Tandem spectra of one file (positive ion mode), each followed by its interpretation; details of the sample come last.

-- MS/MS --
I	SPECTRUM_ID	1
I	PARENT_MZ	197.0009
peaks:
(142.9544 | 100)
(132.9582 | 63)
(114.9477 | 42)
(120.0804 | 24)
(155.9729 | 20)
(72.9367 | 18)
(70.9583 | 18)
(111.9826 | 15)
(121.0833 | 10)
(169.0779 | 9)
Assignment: Likely inorganic or metal-containing ion. RT = 1.8 min

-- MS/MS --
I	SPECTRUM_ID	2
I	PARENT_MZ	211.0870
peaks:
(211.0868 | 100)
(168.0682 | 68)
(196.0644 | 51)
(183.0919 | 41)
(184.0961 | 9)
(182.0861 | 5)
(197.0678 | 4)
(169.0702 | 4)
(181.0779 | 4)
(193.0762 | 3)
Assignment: Ion C13H11N2O+, likely [M+H]+ of C13H10N2O; structure open. This scan alone may not settle the call. RT = 1.9 min.
Structure candidates, most likely first: 29% Pyocyanin, C[n+]1c2ccccc2nc2c([O-])cccc21 as [M+H]+; 8% C[n+]1c2ccccc2nc2cc(O)ccc21 as [M]+; 63% other
Fragment ions: 211.0868 C13H11N2O+ (precursor); 193.0762 C13H9N2+ (H2O lost); 183.0919 C12H11N2+ (CO lost); 168.0682 C11H8N2+•

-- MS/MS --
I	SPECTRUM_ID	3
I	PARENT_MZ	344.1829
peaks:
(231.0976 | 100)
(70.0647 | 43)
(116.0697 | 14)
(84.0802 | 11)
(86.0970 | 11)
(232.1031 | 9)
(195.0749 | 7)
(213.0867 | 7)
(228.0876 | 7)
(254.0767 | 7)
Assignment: Best ion formula, uncertain: C18H27NNaO4+. This scan alone may not settle the call. RT = 1.9 min.
Fragment ions: 231.0976 C12H16NaO3+; 116.0697 C5H10NO2+; 86.0970 C5H12N+; 84.0802 C5H10N+; 70.0647 C4H8N+

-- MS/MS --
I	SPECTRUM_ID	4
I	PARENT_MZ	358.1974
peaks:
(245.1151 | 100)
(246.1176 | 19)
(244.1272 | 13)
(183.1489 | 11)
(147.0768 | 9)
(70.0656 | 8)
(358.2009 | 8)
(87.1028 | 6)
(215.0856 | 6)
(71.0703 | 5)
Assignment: [M+H]+ of C16H27N3O6; a weak lead is Ile-Pro-Glu, CCC(C)C(N)C(=O)N1CCCC1C(=O)NC(CCC(=O)O)C(=O)O or something close to it. RT = 1.9 min.
Structure candidates for C16H27N3O6 [M+H]+, most likely first: 15% Ile-Pro-Glu, CCC(C)C(N)C(=O)N1CCCC1C(=O)NC(CCC(=O)O)C(=O)O; 10% Leu-Pro-Glu, CC(C)CC(N)C(=O)N1CCCC1C(=O)NC(CCC(=O)O)C(=O)O; 4% CCC(C)C(N)C(=O)N1CCCC1C(=O)NC(CC(=O)O)C(=O)OC (in silico); 4% CCC(C)C(N)C(=O)N1CCCC1C(=O)NC(C(=O)O)C(C)C(=O)O (in silico); 67% other
Fragment ions: 358.2009 C16H28N3O6+ (precursor); 245.1151 C13H15N3O2+•; 244.1272 C10H18N3O4+; 183.1489 C10H19N2O+; 147.0768 C5H11N2O3+; 70.0656 C4H8N+

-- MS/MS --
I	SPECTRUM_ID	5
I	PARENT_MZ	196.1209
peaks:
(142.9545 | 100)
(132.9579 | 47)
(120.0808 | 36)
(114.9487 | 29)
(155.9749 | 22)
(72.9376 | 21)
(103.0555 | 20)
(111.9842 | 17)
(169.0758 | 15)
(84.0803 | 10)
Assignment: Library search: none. No confident formula. Low-mass fragments fit 120.0808 C8H10N+. Often a marker: 120.0808 (phenylalanine immonium); isomers are possible. RT = 1.9 min

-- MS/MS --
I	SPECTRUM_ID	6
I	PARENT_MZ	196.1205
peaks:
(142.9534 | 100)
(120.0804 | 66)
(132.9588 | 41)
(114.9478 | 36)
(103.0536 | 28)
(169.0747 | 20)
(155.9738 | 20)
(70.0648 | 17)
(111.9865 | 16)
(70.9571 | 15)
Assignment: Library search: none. No confident formula. Low-mass fragments fit 120.0804 C8H10N+. Often a marker: 120.0804 (phenylalanine immonium); isomers are possible. RT = 1.9 min

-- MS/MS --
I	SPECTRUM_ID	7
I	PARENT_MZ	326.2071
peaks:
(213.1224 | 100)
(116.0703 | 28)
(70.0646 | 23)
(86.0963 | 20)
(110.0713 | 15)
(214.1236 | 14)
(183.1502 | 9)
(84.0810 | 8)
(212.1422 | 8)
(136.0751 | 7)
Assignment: [M+H]+ of C16H27N3O4; a weak lead is Ile-Pro-Pro, CCC(C)C(N)C(=O)N1CCCC1C(=O)N1CCCC1C(=O)O or something close to it. RT = 1.9 min.
Structure candidates for C16H27N3O4 [M+H]+, most likely first: 25% Ile-Pro-Pro, CCC(C)C(N)C(=O)N1CCCC1C(=O)N1CCCC1C(=O)O; 18% Leu-Pro-Pro, CC(C)CC(N)C(=O)N1CCCC1C(=O)N1CCCC1C(=O)O; 57% other
Fragment ions: 213.1224 C10H17N2O3+; 212.1422 C15H18N+; 136.0751 C8H10NO+; 116.0703 C5H10NO2+; 110.0713 C5H8N3+; 86.0963 C5H12N+; 84.0810 C5H10N+; 70.0646 C4H8N+

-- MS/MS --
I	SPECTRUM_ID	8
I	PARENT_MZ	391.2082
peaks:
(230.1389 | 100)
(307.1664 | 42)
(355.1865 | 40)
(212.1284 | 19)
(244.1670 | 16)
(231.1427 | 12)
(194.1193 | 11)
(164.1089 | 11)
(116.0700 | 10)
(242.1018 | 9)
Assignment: Ion C17H31N2O8+, likely [M+H]+ of C17H30N2O8; structure open. Likely class: Carboxylic acids and derivatives. This scan alone may not settle the call. RT = 2.0 min.
Fragment ions: 355.1865 C17H27N2O6+ (2 H2O lost); 307.1664 C16H23N2O4+ (CH8O4 lost); 242.1018 C11H16NO5+; 230.1389 C11H20NO4+; 212.1284 C11H18NO3+; 116.0700 C5H10NO2+

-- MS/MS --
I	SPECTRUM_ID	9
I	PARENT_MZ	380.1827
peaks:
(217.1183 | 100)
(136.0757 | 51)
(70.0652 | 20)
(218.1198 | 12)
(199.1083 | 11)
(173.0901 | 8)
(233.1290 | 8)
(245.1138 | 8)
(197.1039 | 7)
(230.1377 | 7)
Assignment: Best ion formula, uncertain: C18H26N3O6+. RT = 2.0 min.
Structure candidates for C18H25N3O6 [M+H]+, most likely first: 21% Tyr-Thr-Pro, CC(O)C(NC(=O)C(N)Cc1ccc(O)cc1)C(=O)N1CCCC1C(=O)O; 10% Tyr-Pro-Thr, CC(O)C(NC(=O)C1CCCN1C(=O)C(N)Cc1ccc(O)cc1)C(=O)O; 69% other
Fragment ions: 245.1138 C10H17N2O5+; 233.1290 C13H17N2O2+; 230.1377 C11H20NO4+; 217.1183 C9H17N2O4+; 199.1083 C9H15N2O3+; 136.0757 C8H10NO+; 70.0652 C4H8N+

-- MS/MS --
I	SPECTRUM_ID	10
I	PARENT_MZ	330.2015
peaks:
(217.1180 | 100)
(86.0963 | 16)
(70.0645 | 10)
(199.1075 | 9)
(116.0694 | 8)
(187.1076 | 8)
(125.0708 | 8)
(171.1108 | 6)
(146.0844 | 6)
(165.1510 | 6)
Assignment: Best ion formula, uncertain: C15H28N3O5+. RT = 2.0 min.
Structure candidates for C15H27N3O5 [M+H]+, most likely first: 23% Ile-Pro-Thr, CCC(C)C(N)C(=O)N1CCCC1C(=O)NC(C(=O)O)C(C)O; 7% Leu-Pro-Thr, CC(C)CC(N)C(=O)N1CCCC1C(=O)NC(C(=O)O)C(C)O; 3% CCC(C)C(N)C(=O)N1CCCC1C(=O)NC(CO)C(=O)OC (in silico); 67% other
Fragment ions: 217.1180 C9H17N2O4+; 199.1075 C9H15N2O3+; 187.1076 C8H15N2O3+; 125.0708 C6H9N2O+; 116.0694 C5H10NO2+; 86.0963 C5H12N+; 70.0645 C4H8N+

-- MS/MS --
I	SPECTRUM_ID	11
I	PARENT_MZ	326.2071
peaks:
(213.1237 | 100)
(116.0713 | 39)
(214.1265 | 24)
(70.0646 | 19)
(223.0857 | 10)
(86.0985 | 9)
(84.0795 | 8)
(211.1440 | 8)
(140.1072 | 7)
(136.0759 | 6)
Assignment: Ion C16H28N3O4+, likely [M+H]+ of C16H27N3O4; structure open. RT = 2.0 min.
Structure candidates for C16H27N3O4 [M+H]+, most likely first: 35% Ile-Pro-Pro, CCC(C)C(N)C(=O)N1CCCC1C(=O)N1CCCC1C(=O)O; 31% Leu-Pro-Pro, CC(C)CC(N)C(=O)N1CCCC1C(=O)N1CCCC1C(=O)O; 34% other
Fragment ions: 213.1237 C10H17N2O3+; 211.1440 C11H19N2O2+; 140.1072 C8H14NO+; 136.0759 C8H10NO+; 116.0713 C5H10NO2+; 70.0646 C4H8N+

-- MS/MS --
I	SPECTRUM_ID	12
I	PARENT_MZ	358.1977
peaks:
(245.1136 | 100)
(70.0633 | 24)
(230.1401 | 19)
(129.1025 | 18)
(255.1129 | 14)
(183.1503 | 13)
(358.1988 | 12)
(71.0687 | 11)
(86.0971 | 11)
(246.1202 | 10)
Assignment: Ion C16H28N3O6+, likely [M+H]+ of C16H27N3O6; structure open. RT = 2.0 min.
Structure candidates for C16H27N3O6 [M+H]+, most likely first: 12% Ile-Pro-Glu, CCC(C)C(N)C(=O)N1CCCC1C(=O)NC(CCC(=O)O)C(=O)O; 8% Leu-Pro-Glu, CC(C)CC(N)C(=O)N1CCCC1C(=O)NC(CCC(=O)O)C(=O)O; 4% CCC(C)C(N)C(=O)N1CCCC1C(=O)NC(CC(=O)O)C(=O)OC (in silico); 3% CCC(C)C(N)C(=O)N1CCCC1C(=O)NC(C(=O)O)C(C)C(=O)O (in silico); 3% CCC(C)C(N)C(=O)N1CCCC1C(=O)NC(CC(=O)OC)C(=O)O (in silico); 70% other
Fragment ions: 358.1988 C16H28N3O6+ (precursor); 255.1129 C15H15N2O2+; 245.1136 C10H17N2O5+; 230.1401 C14H18N2O+•; 129.1025 C6H13N2O+; 86.0971 C5H12N+

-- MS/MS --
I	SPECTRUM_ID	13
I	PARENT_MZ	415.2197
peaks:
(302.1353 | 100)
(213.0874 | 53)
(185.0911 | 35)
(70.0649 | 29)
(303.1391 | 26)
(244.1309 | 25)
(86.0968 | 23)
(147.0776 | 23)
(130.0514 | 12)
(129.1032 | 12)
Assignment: Ion C18H31N4O7+, likely [M+H]+ of C18H30N4O7; structure open. RT = 2.1 min.
Structure candidates for C18H30N4O7 [M+H]+, most likely first: 11% CCC(C)C(N)C(=O)N1CCCC1C(=O)NC(CC(=O)O)C(=O)NC(C)C(=O)O (in silico); 6% CC(C)CC(N)C(=O)N1CCCC1C(=O)NC(CC(=O)O)C(=O)NC(C)C(=O)O (in silico); 83% other
Fragment ions: 302.1353 C12H20N3O6+; 213.0874 C9H13N2O4+; 185.0911 C8H13N2O3+; 130.0514 C8H6N2+•; 86.0968 C5H12N+; 70.0649 C4H8N+

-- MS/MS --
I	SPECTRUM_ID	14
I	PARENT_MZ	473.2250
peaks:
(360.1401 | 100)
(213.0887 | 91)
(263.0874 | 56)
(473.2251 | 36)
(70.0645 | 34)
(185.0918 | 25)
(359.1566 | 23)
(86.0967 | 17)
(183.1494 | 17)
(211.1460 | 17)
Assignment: Ion C20H33N4O9+, likely [M+H]+ of C20H32N4O9; structure open. RT = 2.1 min.
Structure candidates for C20H32N4O9 [M+H]+, most likely first: 11% CCC(C)C(N)C(=O)N1CCCC1C(=O)NC(CC(=O)O)C(=O)NC(CCC(=O)O)C(=O)O (in silico); 6% CC(C)CC(N)C(=O)N1CCCC1C(=O)NC(CC(=O)O)C(=O)NC(CCC(=O)O)C(=O)O (in silico); 83% other
Fragment ions: 473.2251 C20H33N4O9+ (precursor); 360.1401 C14H22N3O8+; 359.1566 C14H23N4O7+; 263.0874 C9H15N2O7+; 213.0887 C12H11N3O+•; 185.0918 C8H13N2O3+; 183.1494 C10H19N2O+; 86.0967 C5H12N+; 70.0645 C4H8N+

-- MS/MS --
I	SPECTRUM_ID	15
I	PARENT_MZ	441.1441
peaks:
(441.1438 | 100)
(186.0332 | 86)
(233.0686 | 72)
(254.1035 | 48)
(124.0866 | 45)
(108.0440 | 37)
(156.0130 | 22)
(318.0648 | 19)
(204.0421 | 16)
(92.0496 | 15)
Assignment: Likely Cc1cc(C)nc(NS(=O)(=O)c2ccc(NC3OC(CO)C(O)C(O)C3O)cc2)n1 (C18H24N4O7S, [M+H]+). RT = 2.1 min.
Structure candidates for C18H24N4O7S [M+H]+, most likely first: 75% Cc1cc(C)nc(NS(=O)(=O)c2ccc(NC3OC(CO)C(O)C(O)C3O)cc2)n1; 25% other
Fragment ions: 441.1438 C18H25N4O7S+ (precursor); 318.0648 C12H16NO7S+ (piece *S(=O)(=O)c1ccc(NC2OC(CO)C(O)C(O)C2O)cc1); 233.0686 C7H13N4O3S+; 204.0421 C6H10N3O3S+; 156.0130 C2H6NO7+; 124.0866 C6H10N3+ (piece *Nc1nc(C)cc(C)n1); 108.0440 C6H6NO+; 92.0496 C6H6N+

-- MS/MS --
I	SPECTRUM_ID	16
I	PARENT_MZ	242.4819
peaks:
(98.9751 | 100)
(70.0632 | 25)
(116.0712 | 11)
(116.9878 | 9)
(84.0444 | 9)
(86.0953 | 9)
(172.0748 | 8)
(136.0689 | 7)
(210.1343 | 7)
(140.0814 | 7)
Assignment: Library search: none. No confident formula. RT = 2.1 min

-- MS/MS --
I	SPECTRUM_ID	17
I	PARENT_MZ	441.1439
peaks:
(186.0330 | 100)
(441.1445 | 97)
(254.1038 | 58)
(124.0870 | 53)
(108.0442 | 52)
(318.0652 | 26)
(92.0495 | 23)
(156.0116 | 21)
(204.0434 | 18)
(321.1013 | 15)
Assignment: Likely Cc1cc(C)nc(NS(=O)(=O)c2ccc(NC3OC(CO)C(O)C(O)C3O)cc2)n1 (C18H24N4O7S, [M+H]+). Likely class: Benzene and substituted derivatives. RT = 2.1 min.
Structure candidates for C18H24N4O7S [M+H]+, most likely first: 77% Cc1cc(C)nc(NS(=O)(=O)c2ccc(NC3OC(CO)C(O)C(O)C3O)cc2)n1; 23% other
Fragment ions: 441.1445 C18H25N4O7S+ (precursor); 318.0652 C12H16NO7S+ (piece *S(=O)(=O)c1ccc(NC2OC(CO)C(O)C(O)C2O)cc1); 156.0116 C6H6NO2S+; 124.0870 C6H10N3+ (piece *Nc1nc(C)cc(C)n1); 108.0442 C6H6NO+; 92.0495 C6H6N+

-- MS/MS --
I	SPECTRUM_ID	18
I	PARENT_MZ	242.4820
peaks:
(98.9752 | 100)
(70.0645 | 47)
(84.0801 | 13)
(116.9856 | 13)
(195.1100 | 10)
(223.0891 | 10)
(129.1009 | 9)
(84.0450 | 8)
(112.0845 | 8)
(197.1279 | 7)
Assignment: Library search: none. No confident formula. RT = 2.2 min

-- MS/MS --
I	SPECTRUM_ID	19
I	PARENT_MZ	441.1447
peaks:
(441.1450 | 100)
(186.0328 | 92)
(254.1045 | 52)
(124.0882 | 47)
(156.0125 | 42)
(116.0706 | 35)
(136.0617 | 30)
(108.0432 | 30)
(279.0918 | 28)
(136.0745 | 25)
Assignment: Likely Cc1cc(C)nc(NS(=O)(=O)c2ccc(NC3OC(CO)C(O)C(O)C3O)cc2)n1 (C18H24N4O7S, [M+H]+). RT = 2.2 min.
Structure candidates for C18H24N4O7S [M+H]+, most likely first: 71% Cc1cc(C)nc(NS(=O)(=O)c2ccc(NC3OC(CO)C(O)C(O)C3O)cc2)n1; 29% other
Fragment ions: 441.1450 C18H25N4O7S+ (precursor); 254.1045 C9H20NO5S+; 116.0706 C5H10NO2+

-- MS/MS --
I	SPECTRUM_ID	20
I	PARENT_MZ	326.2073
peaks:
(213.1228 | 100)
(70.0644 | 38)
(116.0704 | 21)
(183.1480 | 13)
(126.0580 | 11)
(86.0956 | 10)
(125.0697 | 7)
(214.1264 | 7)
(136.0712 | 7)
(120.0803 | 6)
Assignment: [M+H]+ of C16H27N3O4; a weak lead is Ile-Pro-Pro, CCC(C)C(N)C(=O)N1CCCC1C(=O)N1CCCC1C(=O)O or something close to it. RT = 2.2 min.
Structure candidates for C16H27N3O4 [M+H]+, most likely first: 33% Ile-Pro-Pro, CCC(C)C(N)C(=O)N1CCCC1C(=O)N1CCCC1C(=O)O; 30% Leu-Pro-Pro, CC(C)CC(N)C(=O)N1CCCC1C(=O)N1CCCC1C(=O)O; 37% other
Fragment ions: 213.1228 C10H17N2O3+; 183.1480 C10H19N2O+; 136.0712 C3H10N3O3+; 125.0697 C6H9N2O+; 120.0803 C8H10N+; 116.0704 C5H10NO2+; 86.0956 C5H12N+; 70.0644 C4H8N+

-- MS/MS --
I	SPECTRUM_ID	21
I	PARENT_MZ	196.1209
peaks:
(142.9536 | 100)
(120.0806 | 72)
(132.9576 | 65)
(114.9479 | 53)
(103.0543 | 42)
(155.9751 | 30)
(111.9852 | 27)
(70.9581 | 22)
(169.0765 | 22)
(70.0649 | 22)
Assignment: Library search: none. No confident formula. Low-mass fragments fit 120.0806 C8H10N+. Often a marker: 120.0806 (phenylalanine immonium); isomers are possible. RT = 2.2 min

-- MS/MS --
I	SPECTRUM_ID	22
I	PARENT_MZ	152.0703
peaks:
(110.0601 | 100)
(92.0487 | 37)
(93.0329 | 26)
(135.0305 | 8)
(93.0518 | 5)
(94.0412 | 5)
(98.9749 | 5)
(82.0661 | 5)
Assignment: Likely Acetaminophen, CC(=O)Nc1ccc(O)cc1 (C8H9NO2, [M+H]+). RT = 2.2 min.
Structure candidates for C8H9NO2 [M+H]+, most likely first: 89% Acetaminophen, CC(=O)Nc1ccc(O)cc1; 11% other
Fragment ions: 110.0601 C6H8NO+ (C2H2O lost); 93.0329 C6H5O+ (piece *c1ccc(O)cc1); 92.0487 C6H6N+ (C2H4O2 lost)

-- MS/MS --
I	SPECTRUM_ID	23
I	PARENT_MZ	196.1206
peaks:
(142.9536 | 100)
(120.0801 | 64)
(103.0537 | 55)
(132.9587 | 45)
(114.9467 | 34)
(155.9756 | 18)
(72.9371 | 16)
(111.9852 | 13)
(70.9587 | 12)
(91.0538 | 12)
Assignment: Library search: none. No confident formula. Low-mass fragments fit 120.0801 C8H10N+. Often a marker: 120.0801 (phenylalanine immonium); isomers are possible. RT = 2.2 min

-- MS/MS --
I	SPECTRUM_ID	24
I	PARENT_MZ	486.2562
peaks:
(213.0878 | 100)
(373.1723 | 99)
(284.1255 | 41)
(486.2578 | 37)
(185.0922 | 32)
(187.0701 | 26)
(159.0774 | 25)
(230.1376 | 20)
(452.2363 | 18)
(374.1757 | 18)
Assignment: Ion C21H36N5O8+, likely [M+H]+ of C21H35N5O8; structure open. RT = 2.2 min.
Fragment ions: 486.2578 C21H36N5O8+ (precursor); 373.1723 C15H25N4O7+; 230.1376 C11H20NO4+; 213.0878 C9H13N2O4+; 187.0701 C7H11N2O4+; 185.0922 C8H13N2O3+

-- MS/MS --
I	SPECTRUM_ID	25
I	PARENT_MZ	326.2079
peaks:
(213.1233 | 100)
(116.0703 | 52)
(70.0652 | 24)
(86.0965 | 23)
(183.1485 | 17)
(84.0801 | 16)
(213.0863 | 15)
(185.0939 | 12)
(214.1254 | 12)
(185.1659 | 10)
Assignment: [M+H]+ of C16H27N3O4; a weak lead is Ile-Pro-Pro, CCC(C)C(N)C(=O)N1CCCC1C(=O)N1CCCC1C(=O)O or something close to it. RT = 2.2 min.
Structure candidates for C16H27N3O4 [M+H]+, most likely first: 39% Ile-Pro-Pro, CCC(C)C(N)C(=O)N1CCCC1C(=O)N1CCCC1C(=O)O; 28% Leu-Pro-Pro, CC(C)CC(N)C(=O)N1CCCC1C(=O)N1CCCC1C(=O)O; 33% other
Fragment ions: 213.1233 C10H17N2O3+; 213.0863 C9H13N2O4+; 183.1485 C10H19N2O+; 116.0703 C5H10NO2+; 86.0965 C5H12N+; 84.0801 C5H10N+; 70.0652 C4H8N+

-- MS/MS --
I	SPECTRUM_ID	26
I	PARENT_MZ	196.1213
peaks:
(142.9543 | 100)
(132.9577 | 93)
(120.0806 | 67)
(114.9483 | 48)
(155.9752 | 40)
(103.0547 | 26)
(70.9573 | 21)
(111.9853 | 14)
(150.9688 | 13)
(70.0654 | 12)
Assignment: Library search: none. No confident formula. Low-mass fragments fit 120.0806 C8H10N+. Often a marker: 120.0806 (phenylalanine immonium); isomers are possible. RT = 2.2 min

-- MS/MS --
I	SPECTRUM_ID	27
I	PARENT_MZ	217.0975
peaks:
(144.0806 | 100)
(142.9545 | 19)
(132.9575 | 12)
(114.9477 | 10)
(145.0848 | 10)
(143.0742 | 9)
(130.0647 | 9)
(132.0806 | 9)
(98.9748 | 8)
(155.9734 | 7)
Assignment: Ion C12H13N2O2+, likely [M+H]+ of C12H12N2O2; structure open. Likely class: Indoles and derivatives. RT = 2.3 min.
Structure candidates for C12H12N2O2 [M+H]+, most likely first: 27% N-[2-(1H-indol-3-yl)ethyl]-2-oxoacetamide, O=CC(=O)NCCc1c[nH]c2ccccc12; 7% O=CN(C=O)CCc1c[nH]c2ccccc12 (in silico); 66% other
Fragment ions: 144.0806 C10H10N+ (C2H3NO2 lost); 132.0806 C9H10N+ (C3H3NO2 lost); 130.0647 C9H8N+ (C3H5NO2 lost)

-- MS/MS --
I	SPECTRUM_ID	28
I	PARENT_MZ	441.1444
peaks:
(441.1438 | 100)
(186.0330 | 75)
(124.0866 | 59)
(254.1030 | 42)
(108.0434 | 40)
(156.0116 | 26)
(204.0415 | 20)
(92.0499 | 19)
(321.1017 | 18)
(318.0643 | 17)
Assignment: Likely Cc1cc(C)nc(NS(=O)(=O)c2ccc(NC3OC(CO)C(O)C(O)C3O)cc2)n1 (C18H24N4O7S, [M+H]+). RT = 2.3 min.
Structure candidates for C18H24N4O7S [M+H]+, most likely first: 75% Cc1cc(C)nc(NS(=O)(=O)c2ccc(NC3OC(CO)C(O)C(O)C3O)cc2)n1; 25% other
Fragment ions: 441.1438 C18H25N4O7S+ (precursor); 318.0643 C12H16NO7S+ (piece *S(=O)(=O)c1ccc(NC2OC(CO)C(O)C(O)C2O)cc1); 254.1030 C12H16NO5+ (piece *c1ccc(NC2OC(CO)C(O)C(O)C2O)cc1); 156.0116 C6H6NO2S+; 124.0866 C6H10N3+ (piece *Nc1nc(C)cc(C)n1); 108.0434 C6H6NO+; 92.0499 C6H6N+

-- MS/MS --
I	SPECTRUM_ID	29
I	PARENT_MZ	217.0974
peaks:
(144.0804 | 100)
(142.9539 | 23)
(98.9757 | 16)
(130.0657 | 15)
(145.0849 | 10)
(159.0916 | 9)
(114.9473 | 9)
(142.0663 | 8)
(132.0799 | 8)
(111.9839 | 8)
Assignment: Ion C12H13N2O2+, likely [M+H]+ of C12H12N2O2; structure open. Likely class: Indoles and derivatives. RT = 2.3 min.
Structure candidates for C12H12N2O2 [M+H]+, most likely first: 27% N-[2-(1H-indol-3-yl)ethyl]-2-oxoacetamide, O=CC(=O)NCCc1c[nH]c2ccccc12; 7% O=CN(C=O)CCc1c[nH]c2ccccc12 (in silico); 66% other
Fragment ions: 159.0916 C10H11N2+ (C2H2O2 lost); 144.0804 C10H10N+ (C2H3NO2 lost); 132.0799 C9H10N+ (C3H3NO2 lost); 130.0657 C9H8N+ (C3H5NO2 lost)

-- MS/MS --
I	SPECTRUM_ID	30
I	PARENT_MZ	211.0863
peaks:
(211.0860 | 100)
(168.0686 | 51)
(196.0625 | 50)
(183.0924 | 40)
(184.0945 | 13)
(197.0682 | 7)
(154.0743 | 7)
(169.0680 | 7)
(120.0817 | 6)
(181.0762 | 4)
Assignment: Likely Pyocyanin, C[n+]1c2ccccc2nc2c([O-])cccc21 (C13H10N2O, [M+H]+). RT = 2.3 min.
Structure candidates for C13H10N2O [M+H]+, most likely first: 87% Pyocyanin, C[n+]1c2ccccc2nc2c([O-])cccc21; 13% other
Fragment ions: 211.0860 C13H11N2O+ (precursor); 196.0625 C12H8N2O+•; 183.0924 C12H11N2+ (CO lost); 181.0762 C12H9N2+ (CH2O lost); 168.0686 C11H8N2+•

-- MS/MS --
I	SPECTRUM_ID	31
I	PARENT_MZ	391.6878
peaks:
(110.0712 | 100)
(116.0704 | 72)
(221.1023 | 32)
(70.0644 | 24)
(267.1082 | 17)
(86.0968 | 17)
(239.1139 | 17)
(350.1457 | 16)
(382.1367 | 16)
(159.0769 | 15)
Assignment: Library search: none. No confident formula. Low-mass fragments fit 116.0704 C5H10NO2+, 86.0968 C5H12N+, 70.0644 C4H8N+. Often a marker: 86.0968 (leucine or isoleucine immonium), 70.0644 (proline immonium); isomers are possible. RT = 2.4 min

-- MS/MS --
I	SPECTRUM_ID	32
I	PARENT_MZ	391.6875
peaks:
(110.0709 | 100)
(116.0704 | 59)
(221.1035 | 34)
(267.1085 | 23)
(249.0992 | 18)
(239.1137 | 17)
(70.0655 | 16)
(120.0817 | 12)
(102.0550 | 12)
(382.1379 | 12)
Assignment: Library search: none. No confident formula. Low-mass fragments fit 116.0704 C5H10NO2+, 102.0550 C4H8NO2+, 70.0655 C4H8N+. Often a marker: 70.0655 (proline immonium); isomers are possible. RT = 2.4 min

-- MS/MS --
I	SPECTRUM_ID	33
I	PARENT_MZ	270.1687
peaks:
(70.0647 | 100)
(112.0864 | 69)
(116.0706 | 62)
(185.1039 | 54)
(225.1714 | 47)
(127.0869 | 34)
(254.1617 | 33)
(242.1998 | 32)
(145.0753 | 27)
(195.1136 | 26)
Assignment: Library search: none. No confident formula. Low-mass fragments fit 145.0753 C9H9N2+, 116.0706 C5H10NO2+, 70.0647 C4H8N+. Often a marker: 70.0647 (proline immonium); isomers are possible. RT = 2.4 min

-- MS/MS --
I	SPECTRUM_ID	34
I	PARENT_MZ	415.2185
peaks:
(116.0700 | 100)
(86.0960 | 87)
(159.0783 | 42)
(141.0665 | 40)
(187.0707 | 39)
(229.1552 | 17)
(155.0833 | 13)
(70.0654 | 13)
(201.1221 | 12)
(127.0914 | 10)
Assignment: Ion C18H31N4O7+, likely [M+H]+ of C18H30N4O7; structure open. RT = 2.4 min.
Fragment ions: 229.1552 C11H21N2O3+; 201.1221 C9H17N2O3+; 187.0707 C7H11N2O4+; 159.0783 C9H9N3+•; 141.0665 C6H9N2O2+; 116.0700 C5H10NO2+; 86.0960 C5H12N+; 70.0654 C4H8N+

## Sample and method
Species: Pseudomonas aeruginosa
Instrument: impact
Setting: static 24-well plate, 37 C
Porcine gastric mucin % w/v: 0.5
Time: 72 h
Strain: PAO1
Medium: Winstanley artificial sputum medium
Dataset: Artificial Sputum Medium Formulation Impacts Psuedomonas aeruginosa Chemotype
Tags: artificial sputum medium, ASM, Biofilm
Accession: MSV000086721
